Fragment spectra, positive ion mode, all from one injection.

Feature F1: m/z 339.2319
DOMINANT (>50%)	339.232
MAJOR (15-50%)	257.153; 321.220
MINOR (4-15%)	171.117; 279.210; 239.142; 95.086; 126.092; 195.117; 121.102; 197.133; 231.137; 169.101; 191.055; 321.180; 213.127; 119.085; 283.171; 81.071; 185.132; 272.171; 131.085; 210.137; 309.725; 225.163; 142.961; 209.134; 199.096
Best ion formula, uncertain: C23H31O2+. A better scan would help confirm this. (p = 0.83). RT 3.6 min.

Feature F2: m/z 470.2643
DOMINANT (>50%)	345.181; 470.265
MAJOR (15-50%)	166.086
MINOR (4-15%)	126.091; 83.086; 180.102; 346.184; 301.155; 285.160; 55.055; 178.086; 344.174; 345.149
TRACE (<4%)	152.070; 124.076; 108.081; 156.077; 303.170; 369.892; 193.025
Best ion formula, uncertain: C26H36N3O5+. Possibly formed in the source. (p = 0.84). RT 3.6 min.

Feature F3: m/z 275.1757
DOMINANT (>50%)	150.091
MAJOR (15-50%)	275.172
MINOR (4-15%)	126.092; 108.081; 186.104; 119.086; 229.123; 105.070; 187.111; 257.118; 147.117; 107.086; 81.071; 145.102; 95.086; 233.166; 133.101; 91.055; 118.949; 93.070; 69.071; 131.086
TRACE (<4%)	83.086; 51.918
Best ion formula, uncertain: C19H24Na+. Another ion of the same compound would help confirm this. Some main peaks are unassigned, so the spectrum may be mixed. RT 3.7 min.

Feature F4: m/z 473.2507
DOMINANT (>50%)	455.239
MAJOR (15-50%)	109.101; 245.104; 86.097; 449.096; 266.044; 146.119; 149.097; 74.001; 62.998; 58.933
Candidate ion formulas, none certain: C22H37N2O9+, score 0.14. Low-mass fragments fit 149.097 C10H13O+, 109.101 C8H13+, 86.097 C5H12N+. Commonly read as 86.097 (leucine or isoleucine immonium), though other structures fit. RT 3.7 min.

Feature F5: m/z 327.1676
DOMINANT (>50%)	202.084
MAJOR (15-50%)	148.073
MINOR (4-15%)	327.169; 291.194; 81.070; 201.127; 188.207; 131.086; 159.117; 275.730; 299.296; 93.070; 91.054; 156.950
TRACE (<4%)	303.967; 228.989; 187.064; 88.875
Fragments: 202.084 C10H13NNaO2+, 148.073 C7H11NNaO+, 81.070 C6H9+. Best ion formula, uncertain: C17H24N2NaO3+. (p = 0.69). RT 3.7 min.

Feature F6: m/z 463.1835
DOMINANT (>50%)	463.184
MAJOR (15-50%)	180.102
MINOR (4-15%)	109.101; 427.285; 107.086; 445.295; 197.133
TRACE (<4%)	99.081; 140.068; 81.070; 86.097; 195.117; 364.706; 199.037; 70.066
Best ion formula, uncertain: C24H28N2NaO6+. A better scan would help confirm this. (p = 0.73). RT 3.7 min.

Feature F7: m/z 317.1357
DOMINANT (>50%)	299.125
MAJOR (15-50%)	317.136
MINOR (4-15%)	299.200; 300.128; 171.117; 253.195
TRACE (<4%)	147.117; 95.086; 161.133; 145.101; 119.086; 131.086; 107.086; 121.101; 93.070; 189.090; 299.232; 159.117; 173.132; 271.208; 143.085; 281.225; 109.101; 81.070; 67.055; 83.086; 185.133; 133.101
Peaks explained: 299.125 C16H20NaO4+, 171.117 C13H15+. C16H22NaO5+; most likely C16H22O5 as [M+Na]+. No structure assigned. (p = 0.74). RT 3.7 min.

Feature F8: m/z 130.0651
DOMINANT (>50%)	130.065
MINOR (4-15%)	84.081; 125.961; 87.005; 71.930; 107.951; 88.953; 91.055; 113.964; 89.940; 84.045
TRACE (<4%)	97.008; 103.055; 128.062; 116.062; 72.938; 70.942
Peaks explained: 103.055 C8H7+, 91.055 C7H7+. Best ion formula, uncertain: C9H8N+. RT 3.7 min.

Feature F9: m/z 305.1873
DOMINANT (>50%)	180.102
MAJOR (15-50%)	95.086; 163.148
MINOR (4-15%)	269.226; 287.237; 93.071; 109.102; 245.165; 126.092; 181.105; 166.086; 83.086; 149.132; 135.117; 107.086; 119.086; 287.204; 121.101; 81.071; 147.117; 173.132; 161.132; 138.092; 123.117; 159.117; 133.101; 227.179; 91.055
Best ion formula, uncertain: C17H25N2O3+. A better scan would help confirm this. (p = 0.64). RT 3.7 min.

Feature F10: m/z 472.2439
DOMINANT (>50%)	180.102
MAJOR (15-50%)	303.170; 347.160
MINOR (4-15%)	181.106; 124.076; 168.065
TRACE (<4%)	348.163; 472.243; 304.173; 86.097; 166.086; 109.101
Candidate ion formulas, none certain: C25H34N3O6+, score 0.45. Low-mass fragments fit 124.076 C7H10NO+. RT 3.7 min.

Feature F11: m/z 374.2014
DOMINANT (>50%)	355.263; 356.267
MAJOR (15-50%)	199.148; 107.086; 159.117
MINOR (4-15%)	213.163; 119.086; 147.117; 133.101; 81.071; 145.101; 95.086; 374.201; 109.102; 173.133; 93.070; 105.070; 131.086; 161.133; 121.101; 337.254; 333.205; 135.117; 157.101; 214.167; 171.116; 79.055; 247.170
Low-mass fragments fit 159.117 C12H15+, 147.117 C11H15+, 133.101 C10H13+, 119.086 C9H11+, 107.086 C8H11+. RT 3.8 min.

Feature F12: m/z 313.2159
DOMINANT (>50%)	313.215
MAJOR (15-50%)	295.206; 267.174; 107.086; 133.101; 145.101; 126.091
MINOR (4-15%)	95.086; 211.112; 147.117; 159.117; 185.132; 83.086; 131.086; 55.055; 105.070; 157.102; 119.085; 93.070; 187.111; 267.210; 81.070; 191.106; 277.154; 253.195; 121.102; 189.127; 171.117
Peaks explained: 295.206 C21H27O+, 267.174 C19H23O+, 145.101 C11H13+, 133.101 C10H13+, 107.086 C8H11+, 95.086 C7H11+. C21H29O2+; most likely C21H32O4 as [M+H-2H2O]+. No structure assigned. (p = 0.74). RT 3.8 min.
Possible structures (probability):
- 18% CC(=O)C1(O)CCC2C3CCC4CC(O)CCC4(C)C3C(=O)CC21C as [M+H-2H2O]+
- 15% Alfadolone, CC12CC(=O)C3C(CCC4CC(O)CCC43C)C1CCC2C(=O)CO as [M+H-2H2O]+
- 6% CC=C(C)C1C(C)=CC2C(O)CCC(C)C2C1=CC=CCC(=O)O as [M+H-H2O]+
- 4% 11alpha,12alpha-Epoxy-5beta-pregnane-3,20-dione, CC(=O)C1CCC2C3CCC4CC(=O)CCC4(C)C3C3OC3C12C as [M+H-H2O]+
- 57% other

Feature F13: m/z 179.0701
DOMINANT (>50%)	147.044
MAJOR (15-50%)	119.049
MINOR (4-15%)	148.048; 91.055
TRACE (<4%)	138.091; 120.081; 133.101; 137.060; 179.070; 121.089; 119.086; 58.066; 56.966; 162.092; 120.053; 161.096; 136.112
Fragment formulas: 147.044 C9H7O2+, 119.049 C8H7O+, 91.055 C7H7+. Likely Methyl 4-hydroxycinnamate, COC(=O)C=Cc1ccc(O)cc1 or a close isomer (C10H10O3, [M+H]+). (p = 0.75). RT 3.8 min.
Possible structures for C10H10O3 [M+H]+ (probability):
- 41% Methyl 4-hydroxycinnamate, COC(=O)C=Cc1ccc(O)cc1
- 4% methyl (2E)-3-(3-hydroxyphenyl)acrylate, COC(=O)C=Cc1cccc(O)c1
- 55% other

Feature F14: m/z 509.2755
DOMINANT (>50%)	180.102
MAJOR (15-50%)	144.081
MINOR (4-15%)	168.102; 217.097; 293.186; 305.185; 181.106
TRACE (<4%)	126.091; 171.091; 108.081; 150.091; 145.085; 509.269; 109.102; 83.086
Candidate ion formulas, none certain: C28H37N4O5+, score 0.21. Low-mass fragments fit 144.081 C10H10N+. RT 3.9 min.

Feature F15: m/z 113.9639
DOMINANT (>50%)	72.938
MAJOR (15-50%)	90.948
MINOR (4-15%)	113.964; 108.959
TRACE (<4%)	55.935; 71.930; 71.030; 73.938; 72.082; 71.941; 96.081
Probably not a sample metabolite as such: iron adduct ion, FeC2H4NO+. (p = 0.97). RT 3.9 min.

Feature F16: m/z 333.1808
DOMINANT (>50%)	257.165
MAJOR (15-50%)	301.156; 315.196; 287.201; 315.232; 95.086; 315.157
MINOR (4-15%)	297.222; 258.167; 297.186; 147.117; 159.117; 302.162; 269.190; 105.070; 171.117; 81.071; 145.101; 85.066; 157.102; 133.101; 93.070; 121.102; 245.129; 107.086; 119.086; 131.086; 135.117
Fragments: 301.156 C17H21N2O3+, 257.165 C16H21N2O+, 159.117 C12H15+, 147.117 C11H15+, 105.070 C8H9+, 95.086 C7H11+. Best ion formula, uncertain: C18H25N2O4+. (p = 0.76). RT 3.9 min.

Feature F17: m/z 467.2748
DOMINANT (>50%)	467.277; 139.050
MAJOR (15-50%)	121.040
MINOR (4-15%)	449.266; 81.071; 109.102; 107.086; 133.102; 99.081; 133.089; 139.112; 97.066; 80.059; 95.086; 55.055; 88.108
Best ion formula, uncertain: C24H39N2O7+. A better scan would help confirm this. (p = 0.71). RT 4.0 min.

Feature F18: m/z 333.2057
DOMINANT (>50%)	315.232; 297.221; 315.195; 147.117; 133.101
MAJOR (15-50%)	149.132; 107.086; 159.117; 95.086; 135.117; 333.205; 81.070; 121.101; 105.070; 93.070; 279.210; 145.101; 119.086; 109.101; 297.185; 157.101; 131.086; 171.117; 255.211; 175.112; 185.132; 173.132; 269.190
Fragment formulas: 315.195 C20H27O3+, 147.117 C11H15+, 133.101 C10H13+. Best ion formula, uncertain: C20H29O4+. (p = 0.76). RT 4.0 min.

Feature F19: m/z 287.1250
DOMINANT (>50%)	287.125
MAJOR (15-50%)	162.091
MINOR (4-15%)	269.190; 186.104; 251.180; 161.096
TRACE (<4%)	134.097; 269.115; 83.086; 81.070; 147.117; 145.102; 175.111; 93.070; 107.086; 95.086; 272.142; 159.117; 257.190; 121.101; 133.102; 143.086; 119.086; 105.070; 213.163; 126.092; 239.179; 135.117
Fragment formulas: 269.115 C15H18NaO3+, 161.096 C11H13O+. C15H20NaO4+; most likely C15H20O4 as [M+Na]+. No structure assigned. RT 4.0 min.

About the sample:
Organism: Rattus norvegicus
Instrument: Q Exactive
Latitude and longitude as deposited: 42.06 N, 87.67 W
Strain: Sprague Dawley
Material: feces
Sleep: sleep deprivation
Extract: methanol-water methanol-water (1:1)
Method: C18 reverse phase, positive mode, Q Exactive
Time: time point 3
Treatment: control diet
Project: ONR Primary - Stool and Plasma
